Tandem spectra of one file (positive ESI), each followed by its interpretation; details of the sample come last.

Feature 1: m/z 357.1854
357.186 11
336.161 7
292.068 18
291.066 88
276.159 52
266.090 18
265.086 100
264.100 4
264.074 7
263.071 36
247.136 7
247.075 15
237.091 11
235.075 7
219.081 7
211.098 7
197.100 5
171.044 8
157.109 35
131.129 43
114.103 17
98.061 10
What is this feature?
Small ions: 157.109 C6H13N4O+, 131.129 C5H15N4+, 114.103 C5H12N3+. Eluted at 3.2 min.

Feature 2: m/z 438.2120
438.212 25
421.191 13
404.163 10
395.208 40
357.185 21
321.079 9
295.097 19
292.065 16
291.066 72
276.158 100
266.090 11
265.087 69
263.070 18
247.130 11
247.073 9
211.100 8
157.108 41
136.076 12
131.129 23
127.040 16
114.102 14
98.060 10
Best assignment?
Small ions: 136.076 C8H10NO+, 131.129 C5H15N4+, 127.040 C6H7O3+. Eluted at 3.2 min.

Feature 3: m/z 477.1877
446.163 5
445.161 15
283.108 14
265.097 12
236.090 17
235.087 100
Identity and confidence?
Ion C23H29N2O9+, likely [M+H]+ of C23H28N2O9; structure open. Estimated probability 0.73. Eluted at 3.2 min.
Annotated peaks: 235.087 C15H11N2O+; 265.097 C16H13N2O2+; 283.108 C16H15N2O3+ (loss of C7H14O6); 445.161 C22H25N2O8+ (loss of CH4O)

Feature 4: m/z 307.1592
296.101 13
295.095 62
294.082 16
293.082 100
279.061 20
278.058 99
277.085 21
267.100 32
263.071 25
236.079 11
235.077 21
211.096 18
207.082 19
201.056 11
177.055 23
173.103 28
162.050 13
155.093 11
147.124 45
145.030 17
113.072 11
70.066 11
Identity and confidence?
Likely metal adduct ion. Estimated probability 0.56. Eluted at 3.3 min.

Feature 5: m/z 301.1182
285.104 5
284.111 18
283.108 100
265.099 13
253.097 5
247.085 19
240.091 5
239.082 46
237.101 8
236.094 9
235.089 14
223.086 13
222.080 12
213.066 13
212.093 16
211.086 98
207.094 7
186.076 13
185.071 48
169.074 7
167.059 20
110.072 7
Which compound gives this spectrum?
Tentatively 3,4,5-trihydroxy-1-(9H-pyrido[3,4-b]indol-1-yl)pentan-1-one, O=C(CC(O)C(O)CO)c1nccc2c1[nH]c1ccccc12 (C16H16N2O4, [M+H]+). Class: Harmala alkaloids. Estimated probability 0.53. Eluted at 3.3 min.
Annotated peaks: 185.071 C11H9N2O+ (loss of C5H8O3); 213.066 C12H9N2O2+ (loss of C4H8O2); 222.080 C14H10N2O+•; 239.082 C14H11N2O2+ (loss of C2H6O2); 247.085 C13H13NO4+•; 283.108 C16H15N2O3+ (loss of H2O)
Structure candidates for C16H16N2O4 [M+H]+, most likely first: 3,4,5-trihydroxy-1-(9H-pyrido[3,4-b]indol-1-yl)pentan-1-one, O=C(CC(O)C(O)CO)c1nccc2c1[nH]c1ccccc12 (53%); other (47%)

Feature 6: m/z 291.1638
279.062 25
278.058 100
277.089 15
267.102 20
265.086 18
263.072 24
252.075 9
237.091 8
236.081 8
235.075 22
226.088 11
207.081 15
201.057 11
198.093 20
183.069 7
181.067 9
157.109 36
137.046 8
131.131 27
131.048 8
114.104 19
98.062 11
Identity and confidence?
Unknown. Eluted at 3.3 min.

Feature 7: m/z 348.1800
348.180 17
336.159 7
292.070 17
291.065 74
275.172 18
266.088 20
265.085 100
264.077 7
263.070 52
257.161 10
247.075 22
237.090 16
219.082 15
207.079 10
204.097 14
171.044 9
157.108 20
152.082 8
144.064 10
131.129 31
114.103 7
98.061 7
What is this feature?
Small ions: 131.129 C5H15N4+, 114.103 C5H12N3+, 98.061 C5H8NO+. Eluted at 3.4 min.

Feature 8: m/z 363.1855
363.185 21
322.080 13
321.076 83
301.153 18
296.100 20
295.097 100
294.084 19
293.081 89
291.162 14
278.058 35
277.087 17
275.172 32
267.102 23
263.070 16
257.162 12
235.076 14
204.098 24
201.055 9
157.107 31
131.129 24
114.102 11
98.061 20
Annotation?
Small ions: 131.129 C5H15N4+, 114.102 C5H12N3+. Eluted at 3.4 min.

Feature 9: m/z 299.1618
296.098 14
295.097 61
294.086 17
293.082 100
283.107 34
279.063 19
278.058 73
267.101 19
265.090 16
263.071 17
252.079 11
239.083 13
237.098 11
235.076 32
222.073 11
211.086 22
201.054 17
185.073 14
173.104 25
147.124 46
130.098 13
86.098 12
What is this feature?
Small ions: 147.124 C5H15N4O+, 130.098 C5H12N3O+. Eluted at 3.5 min.

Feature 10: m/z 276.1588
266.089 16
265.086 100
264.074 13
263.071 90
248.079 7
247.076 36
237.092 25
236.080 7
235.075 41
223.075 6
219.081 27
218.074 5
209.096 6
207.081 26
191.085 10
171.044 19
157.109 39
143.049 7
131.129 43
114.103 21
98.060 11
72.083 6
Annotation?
Small ions: 157.109 C6H13N4O+, 131.129 C5H15N4+, 114.103 C5H12N3+, 98.060 C5H8NO+. Eluted at 3.5 min.

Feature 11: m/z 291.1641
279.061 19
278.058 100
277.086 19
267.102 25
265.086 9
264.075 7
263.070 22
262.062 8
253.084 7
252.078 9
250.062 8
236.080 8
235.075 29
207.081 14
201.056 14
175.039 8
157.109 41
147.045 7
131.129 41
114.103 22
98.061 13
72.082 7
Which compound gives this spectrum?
Small ions: 131.129 C5H15N4+. Eluted at 3.5 min.

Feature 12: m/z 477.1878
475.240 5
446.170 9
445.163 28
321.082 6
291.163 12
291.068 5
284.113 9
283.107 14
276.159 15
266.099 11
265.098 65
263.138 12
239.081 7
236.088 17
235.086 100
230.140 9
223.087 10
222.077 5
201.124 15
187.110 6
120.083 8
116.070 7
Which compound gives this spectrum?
Tentative composition C23H29N2O9+. Estimated probability 0.73. Eluted at 3.5 min.
Annotated peaks: 116.070 C5H10NO2+; 201.124 C9H17N2O3+; 222.077 C11H12NO4+; 223.087 C14H11N2O+; 230.140 C11H20NO4+; 235.086 C15H11N2O+; 239.081 C14H11N2O2+; 265.098 C16H13N2O2+; 276.159 C16H22NO3+; 284.113 C13H18NO6+ (loss of C10H11NO3); 291.163 C20H21NO+•; 445.163 C22H25N2O8+ (loss of CH4O)

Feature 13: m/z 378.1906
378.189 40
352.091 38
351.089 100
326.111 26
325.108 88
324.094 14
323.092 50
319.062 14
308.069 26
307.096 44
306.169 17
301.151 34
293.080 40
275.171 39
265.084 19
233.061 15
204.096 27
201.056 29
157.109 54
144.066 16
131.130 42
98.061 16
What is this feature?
Small ions: 157.109 C6H13N4O+, 131.130 C5H15N4+, 98.061 C5H8NO+. Eluted at 3.5 min.

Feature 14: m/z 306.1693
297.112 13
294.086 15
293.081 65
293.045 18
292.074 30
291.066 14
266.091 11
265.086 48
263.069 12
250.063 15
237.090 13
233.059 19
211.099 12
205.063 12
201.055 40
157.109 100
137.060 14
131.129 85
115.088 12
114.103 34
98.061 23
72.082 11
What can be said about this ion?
Small ions: 157.109 C6H13N4O+, 137.060 C8H9O2+, 131.129 C5H15N4+, 114.103 C5H12N3+, 98.061 C5H8NO+. Eluted at 3.6 min.

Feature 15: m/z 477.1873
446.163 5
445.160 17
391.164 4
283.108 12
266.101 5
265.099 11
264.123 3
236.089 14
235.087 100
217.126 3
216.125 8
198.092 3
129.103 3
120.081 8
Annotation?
Ion C23H29N2O9+, likely [M+H]+ of C23H28N2O9; structure open. Estimated probability 0.70. Eluted at 3.6 min.
Annotated peaks: 120.081 C8H10N+; 235.087 C15H11N2O+; 265.099 C16H13N2O2+; 283.108 C16H15N2O3+ (loss of C7H14O6); 445.160 C22H25N2O8+ (loss of CH4O)

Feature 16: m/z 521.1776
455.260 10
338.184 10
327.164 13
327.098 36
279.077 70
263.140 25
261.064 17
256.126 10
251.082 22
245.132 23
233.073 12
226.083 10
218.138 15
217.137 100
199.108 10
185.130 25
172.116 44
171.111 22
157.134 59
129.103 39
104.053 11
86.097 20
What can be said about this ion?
Small ions: 157.134 C8H17N2O+, 86.097 C5H12N+. Possible markers: 86.097 (leucine or isoleucine immonium). Eluted at 3.6 min.

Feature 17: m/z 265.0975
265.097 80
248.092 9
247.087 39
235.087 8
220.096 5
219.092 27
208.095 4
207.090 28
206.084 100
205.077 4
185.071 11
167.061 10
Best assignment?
Likely Perlolyrine, OCc1ccc(-c2nccc3c2[nH]c2ccccc23)o1 (C16H12N2O2, [M+H]+). Estimated probability 0.74. Eluted at 3.9 min.
Annotated peaks: 167.061 C11H7N2+ (piece *c1nccc2c1[nH]c1ccccc12); 185.071 C11H9N2O+ (loss of C5H4O); 206.084 C14H10N2+•; 219.092 C15H11N2+ (loss of CH2O2); 235.087 C15H11N2O+ (loss of CH2O); 247.087 C16H11N2O+ (loss of H2O); 265.097 C16H13N2O2+ precursor
Structure candidates for C16H12N2O2 [M+H]+, most likely first: Perlolyrine, OCc1ccc(-c2nccc3c2[nH]c2ccccc23)o1 (74%); other (26%)

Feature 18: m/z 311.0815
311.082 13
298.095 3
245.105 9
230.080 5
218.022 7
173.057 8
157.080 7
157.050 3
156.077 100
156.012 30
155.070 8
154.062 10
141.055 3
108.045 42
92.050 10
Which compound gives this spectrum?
Likely Sulfadimethoxine, COc1cc(NS(=O)(=O)c2ccc(N)cc2)nc(OC)n1 (C12H14N4O4S, [M+H]+). Class: Benzene and substituted derivatives. Estimated probability 0.78. Eluted at 4.4 min.
Annotated peaks: 92.050 C6H6N+ (piece *c1ccc(N)cc1); 108.045 C6H6NO+; 154.062 C6H8N3O2+ (piece *Nc1cc(OC)nc(OC)n1); 155.070 C8H11O3+ (loss of C4H4N4OS); 156.012 C6H6NO2S+ (piece *S(=O)(=O)c1ccc(N)cc1); 156.077 C6H10N3O2+ (piece *Nc1cc(OC)nc(OC)n1); 245.105 C12H13N4O2+ (loss of H2O2S); 311.082 C12H15N4O4S+ precursor
Structure candidates for C12H14N4O4S [M+H]+, most likely first: Sulfadimethoxine, COc1cc(NS(=O)(=O)c2ccc(N)cc2)nc(OC)n1 (78%); sulphamoprine, COc1cc(OC)nc(NS(=O)(=O)c2ccc(N)cc2)n1 (9%); Sulfadoxine, COc1ncnc(NS(=O)(=O)c2ccc(N)cc2)c1OC (5%); other (8%)

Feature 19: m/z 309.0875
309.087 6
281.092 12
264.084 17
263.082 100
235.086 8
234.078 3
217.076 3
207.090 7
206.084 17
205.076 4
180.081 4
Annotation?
Likely Flazin, O=C(O)c1cc2c([nH]c3ccccc32)c(-c2ccc(CO)o2)n1 (C17H12N2O4, [M+H]+). Class: Harmala alkaloids. Estimated probability 0.81. Eluted at 4.5 min.
Annotated peaks: 206.084 C14H10N2+•; 235.086 C15H11N2O+ (loss of C2H2O3); 263.082 C16H11N2O2+ (loss of CH2O2); 309.087 C17H13N2O4+ precursor
Structure candidates for C17H12N2O4 [M+H]+, most likely first: Flazin, O=C(O)c1cc2c([nH]c3ccccc32)c(-c2ccc(CO)o2)n1 (81%); other (19%)

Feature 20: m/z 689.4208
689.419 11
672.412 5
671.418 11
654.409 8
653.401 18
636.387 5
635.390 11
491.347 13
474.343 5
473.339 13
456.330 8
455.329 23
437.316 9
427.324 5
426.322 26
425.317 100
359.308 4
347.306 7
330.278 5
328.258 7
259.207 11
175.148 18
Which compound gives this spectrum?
Mass differences fit 2 H2O to 653.401, 3 H2O to 635.390. Eluted at 5.3 min.

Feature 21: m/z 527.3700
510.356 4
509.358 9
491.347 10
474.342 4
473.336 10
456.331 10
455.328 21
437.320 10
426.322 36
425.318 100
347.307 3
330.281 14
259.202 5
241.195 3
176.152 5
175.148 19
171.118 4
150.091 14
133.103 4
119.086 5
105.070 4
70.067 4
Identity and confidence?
Ion C28H51N2O7+, likely [M+H]+ of C28H50N2O7; structure open. Estimated probability 0.86. Eluted at 5.4 min.
Annotated peaks: 105.070 C8H9+; 119.086 C9H11+; 150.091 C9H12NO+; 175.148 C13H19+; 259.202 C13H27N2O3+; 425.318 C27H41N2O2+ (loss of CH10O5); 455.328 C28H43N2O3+ (loss of H8O4); 509.358 C28H49N2O6+ (loss of H2O)

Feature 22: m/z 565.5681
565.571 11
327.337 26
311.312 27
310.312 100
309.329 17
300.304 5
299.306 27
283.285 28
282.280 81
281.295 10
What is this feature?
Composition C36H73N2O2+; not identified further. Eluted at 9.0 min.

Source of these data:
Source given for the study: food metagenome
Acquired on: maXis
Run details: method: C18 reverse phase, positive ESI, maXis Impact HD; material: beverage; extract: ethanol-water
Dataset: GFOP - Food - Plate1-26;28
